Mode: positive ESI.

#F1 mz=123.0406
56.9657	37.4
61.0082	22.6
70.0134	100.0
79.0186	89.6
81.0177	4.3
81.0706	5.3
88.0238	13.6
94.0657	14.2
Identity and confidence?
Likely magnesium adduct ion: MgC4H7N2O+. RT = 15.9 min

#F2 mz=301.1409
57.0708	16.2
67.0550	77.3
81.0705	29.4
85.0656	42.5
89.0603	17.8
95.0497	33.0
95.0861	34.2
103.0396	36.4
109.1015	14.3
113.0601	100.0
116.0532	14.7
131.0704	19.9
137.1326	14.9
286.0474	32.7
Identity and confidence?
Tentative composition C16H22NaO4+. This spectrum alone may not be enough to confirm it. RT = 16.0 min

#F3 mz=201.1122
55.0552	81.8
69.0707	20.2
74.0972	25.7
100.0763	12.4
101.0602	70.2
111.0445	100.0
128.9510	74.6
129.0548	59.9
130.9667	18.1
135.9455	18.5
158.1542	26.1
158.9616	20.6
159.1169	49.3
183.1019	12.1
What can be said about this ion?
Fragment formulas: 129.0548 C6H9O3+, 111.0445 C6H7O2+, 101.0602 C5H9O2+, 55.0552 C4H7+. Tentative composition C10H17O4+. RT = 15.9 min

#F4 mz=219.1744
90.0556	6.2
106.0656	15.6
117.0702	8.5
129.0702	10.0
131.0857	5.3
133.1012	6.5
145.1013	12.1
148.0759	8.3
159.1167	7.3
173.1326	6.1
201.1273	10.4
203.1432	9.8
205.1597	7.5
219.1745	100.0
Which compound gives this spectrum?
Ion formula C15H23O+; adduct and structure open. RT = 15.9 min

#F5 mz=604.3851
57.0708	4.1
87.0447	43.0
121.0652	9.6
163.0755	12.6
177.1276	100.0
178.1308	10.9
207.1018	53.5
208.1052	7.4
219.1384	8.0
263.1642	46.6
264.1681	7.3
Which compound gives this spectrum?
Tentatively Cc1cc(CCC(=O)OCCOCCOCCOC(=O)CCc2cc(C)c(O)c(C(C)(C)C)c2)cc(C(C)(C)C)c1O (C34H50O8, [M+NH4]+). Class: Benzene and substituted derivatives. RT = 16.0 min.
Structure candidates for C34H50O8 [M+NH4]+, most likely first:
  Cc1cc(CCC(=O)OCCOCCOCCOC(=O)CCc2cc(C)c(O)c(C(C)(C)C)c2)cc(C(C)(C)C)c1O (0.59)
  not listed (0.41)

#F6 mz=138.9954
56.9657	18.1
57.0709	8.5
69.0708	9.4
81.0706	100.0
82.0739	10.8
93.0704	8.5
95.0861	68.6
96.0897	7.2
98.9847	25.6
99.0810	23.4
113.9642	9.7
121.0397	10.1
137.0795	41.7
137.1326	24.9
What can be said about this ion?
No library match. No formula scored well. RT = 15.9 min

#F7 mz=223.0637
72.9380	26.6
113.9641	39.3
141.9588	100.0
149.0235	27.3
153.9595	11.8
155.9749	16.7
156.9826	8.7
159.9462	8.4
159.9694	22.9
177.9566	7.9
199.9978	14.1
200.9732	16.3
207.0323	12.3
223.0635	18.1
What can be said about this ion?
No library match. No formula scored well. RT = 15.9 min

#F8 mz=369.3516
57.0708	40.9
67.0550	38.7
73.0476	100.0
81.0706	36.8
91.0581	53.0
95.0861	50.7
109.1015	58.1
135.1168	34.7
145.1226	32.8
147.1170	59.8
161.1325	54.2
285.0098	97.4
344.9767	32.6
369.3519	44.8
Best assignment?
Fragments: 161.1325 C12H17+, 147.1170 C11H15+, 109.1015 C8H13+, 95.0861 C7H11+. Ion formula C27H45+; adduct and structure open. Class: Steroids and steroid derivatives. RT = 15.9 min

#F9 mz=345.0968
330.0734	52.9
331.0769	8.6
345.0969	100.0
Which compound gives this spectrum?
Ion formula C18H17O7+; adduct and structure open. RT = 15.9 min

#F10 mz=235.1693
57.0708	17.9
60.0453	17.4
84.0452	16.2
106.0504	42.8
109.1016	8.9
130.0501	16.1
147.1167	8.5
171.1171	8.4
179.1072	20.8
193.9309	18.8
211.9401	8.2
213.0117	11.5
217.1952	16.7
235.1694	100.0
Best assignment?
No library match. No formula scored well. Mass differences fit C4H8 to 179.1072. Low-mass fragments fit 109.1016 C8H13+. RT = 16.0 min

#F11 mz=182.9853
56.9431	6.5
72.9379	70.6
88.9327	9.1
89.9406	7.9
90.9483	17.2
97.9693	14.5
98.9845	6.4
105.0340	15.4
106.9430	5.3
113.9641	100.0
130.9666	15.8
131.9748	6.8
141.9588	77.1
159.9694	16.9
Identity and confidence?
Likely inorganic or metal-containing ion. RT = 15.9 min

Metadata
Species: Streptomyces nojiriensis
Instrument: Q Exactive HF
This injection: genome: CP071139; genotype: wild type; strain: JCM 3382; material: culture extract
Project: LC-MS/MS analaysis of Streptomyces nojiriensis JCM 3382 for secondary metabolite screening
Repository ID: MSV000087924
